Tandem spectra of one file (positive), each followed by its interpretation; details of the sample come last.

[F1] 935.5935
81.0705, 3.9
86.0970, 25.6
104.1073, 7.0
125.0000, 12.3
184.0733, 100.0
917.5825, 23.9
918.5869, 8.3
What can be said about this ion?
By mass alone: 104.1073 C5H14NO+, 86.0970 C5H12N+. Retention 643 s.

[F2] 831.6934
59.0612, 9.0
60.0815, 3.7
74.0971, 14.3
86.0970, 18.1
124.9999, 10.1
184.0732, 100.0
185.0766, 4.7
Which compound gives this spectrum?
Ion formula probably C47H96N2O7P+. Another ion of the same compound would help confirm this. Retention 644 s.
Peak formulas, by exact mass: 59.0612 C2H7N2+ | 74.0971 C4H12N+ | 86.0970 C5H12N+ | 124.9999 C2H6O4P+

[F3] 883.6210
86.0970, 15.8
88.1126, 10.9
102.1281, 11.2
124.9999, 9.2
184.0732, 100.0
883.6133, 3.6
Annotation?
By mass alone: 102.1281 C6H16N+, 88.1126 C5H14N+, 86.0970 C5H12N+. Retention 645 s.

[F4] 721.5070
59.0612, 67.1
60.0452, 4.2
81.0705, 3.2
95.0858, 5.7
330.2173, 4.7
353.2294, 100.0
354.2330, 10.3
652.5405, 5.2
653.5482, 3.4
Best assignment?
By mass alone: 95.0858 C7H11+, 59.0612 C2H7N2+. Retention 646 s.

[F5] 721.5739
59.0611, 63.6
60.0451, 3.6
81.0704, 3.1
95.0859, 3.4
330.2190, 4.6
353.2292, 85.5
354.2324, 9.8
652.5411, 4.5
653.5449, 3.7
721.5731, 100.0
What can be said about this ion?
Ion formula probably C47H77O5+. Another ion of the same compound would help confirm this. Retention 646 s.
Peak formulas, by exact mass: 95.0859 C7H11+ | 353.2292 C27H29+ | 721.5731 precursor

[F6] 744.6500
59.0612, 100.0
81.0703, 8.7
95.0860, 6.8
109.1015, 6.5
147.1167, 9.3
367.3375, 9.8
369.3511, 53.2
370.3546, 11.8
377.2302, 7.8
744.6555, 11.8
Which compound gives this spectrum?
Ion formula probably C47H86NO5+. A better scan would help confirm this. Some main peaks are unassigned, so the spectrum may be mixed. Retention 647 s.

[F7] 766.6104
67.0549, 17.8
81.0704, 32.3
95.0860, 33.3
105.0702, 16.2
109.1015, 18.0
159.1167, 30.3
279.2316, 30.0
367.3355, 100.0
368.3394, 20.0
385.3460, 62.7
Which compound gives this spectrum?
By mass alone: 159.1167 C12H15+, 109.1015 C8H13+, 105.0702 C8H9+, 95.0860 C7H11+, 81.0704 C6H9+, 67.0549 C5H7+. Retention 647 s.

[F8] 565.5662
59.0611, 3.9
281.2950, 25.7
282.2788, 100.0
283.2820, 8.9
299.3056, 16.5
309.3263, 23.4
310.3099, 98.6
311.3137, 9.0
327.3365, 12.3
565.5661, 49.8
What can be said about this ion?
Likely N-[2-(hexadecanoylamino)ethyl]octadecanamide, CCCCCCCCCCCCCCCCCC(=O)NCCNC(=O)CCCCCCCCCCCCCCC or a close isomer (C36H72N2O2, [M+H]+). Class: Fatty Acyls. Retention 647 s.
Chance of each structure for C36H72N2O2 [M+H]+: N-[2-(hexadecanoylamino)ethyl]octadecanamide, CCCCCCCCCCCCCCCCCC(=O)NCCNC(=O)CCCCCCCCCCCCCCC: 0.73 | none of these: 0.27
Peak formulas, by exact mass: 281.2950 C18H37N2+ | 282.2788 C18H36NO+ | 299.3056 C18H39N2O+ | 309.3263 C20H41N2+ | 310.3099 C20H40NO+ | 327.3365 C20H43N2O+ | 565.5661 precursor

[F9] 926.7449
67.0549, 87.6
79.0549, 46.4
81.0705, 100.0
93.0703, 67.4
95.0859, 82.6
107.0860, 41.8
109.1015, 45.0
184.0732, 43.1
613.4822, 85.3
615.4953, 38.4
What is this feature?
By mass alone: 109.1015 C8H13+, 107.0860 C8H11+, 95.0859 C7H11+, 93.0703 C7H9+, 81.0705 C6H9+, 79.0549 C6H7+, 67.0549 C5H7+. Retention 648 s.

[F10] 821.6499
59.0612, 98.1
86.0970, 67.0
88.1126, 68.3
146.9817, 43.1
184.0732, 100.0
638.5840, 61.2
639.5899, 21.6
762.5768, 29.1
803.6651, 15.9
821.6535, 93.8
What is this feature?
Ion formula probably C46H91N2NaO6P+. Retention 649 s.
Peak formulas, by exact mass: 59.0612 C2H7N2+ | 86.0970 C5H12N+ | 88.1126 C5H14N+ | 146.9817 C2H5NaO4P+ | 762.5768 C43H82NNaO6P+ (C3H9N lost) | 821.6535 precursor

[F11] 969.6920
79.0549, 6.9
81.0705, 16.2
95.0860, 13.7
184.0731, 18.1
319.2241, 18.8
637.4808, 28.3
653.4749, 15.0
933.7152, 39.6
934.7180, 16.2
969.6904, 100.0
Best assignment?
Losses from the precursor: HCl to 933.7152. By mass alone: 95.0860 C7H11+, 81.0705 C6H9+, 79.0549 C6H7+. Retention 650 s.

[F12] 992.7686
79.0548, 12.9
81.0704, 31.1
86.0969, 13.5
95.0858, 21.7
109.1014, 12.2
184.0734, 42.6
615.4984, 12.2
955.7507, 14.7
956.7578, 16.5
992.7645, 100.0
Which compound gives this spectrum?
By mass alone: 109.1014 C8H13+, 95.0858 C7H11+, 86.0969 C5H12N+, 81.0704 C6H9+, 79.0548 C6H7+. Retention 650 s.

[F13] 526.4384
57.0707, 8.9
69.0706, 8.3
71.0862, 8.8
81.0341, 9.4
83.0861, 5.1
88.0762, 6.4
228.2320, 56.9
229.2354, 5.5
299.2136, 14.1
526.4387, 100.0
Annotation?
By mass alone: 88.0762 C4H10NO+, 83.0861 C6H11+, 81.0341 C5H5O+, 71.0862 C5H11+, 69.0706 C5H9+, 57.0707 C4H9+. Retention 651 s.

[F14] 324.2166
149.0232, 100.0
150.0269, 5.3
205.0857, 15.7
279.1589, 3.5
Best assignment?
Tentatively 2-O-(3-methylbutyl) 1-O-pentyl benzene-1,2-dicarboxylate, CCCCCOC(=O)c1ccccc1C(=O)OCCC(C)C or a related isomer (C18H26O4, [M+NH4]+). Class: Benzene and substituted derivatives. Retention 652 s.
Peak formulas, by exact mass: 149.0232 C8H5O3+

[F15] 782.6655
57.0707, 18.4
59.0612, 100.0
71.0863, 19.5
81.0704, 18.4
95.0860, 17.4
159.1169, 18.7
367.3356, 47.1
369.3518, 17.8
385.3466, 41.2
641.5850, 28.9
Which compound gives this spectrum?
By mass alone: 159.1169 C12H15+, 95.0860 C7H11+, 81.0704 C6H9+, 71.0863 C5H11+, 59.0612 C2H7N2+, 57.0707 C4H9+. Retention 652 s.

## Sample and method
Organism or sample type: Homo sapiens
Sample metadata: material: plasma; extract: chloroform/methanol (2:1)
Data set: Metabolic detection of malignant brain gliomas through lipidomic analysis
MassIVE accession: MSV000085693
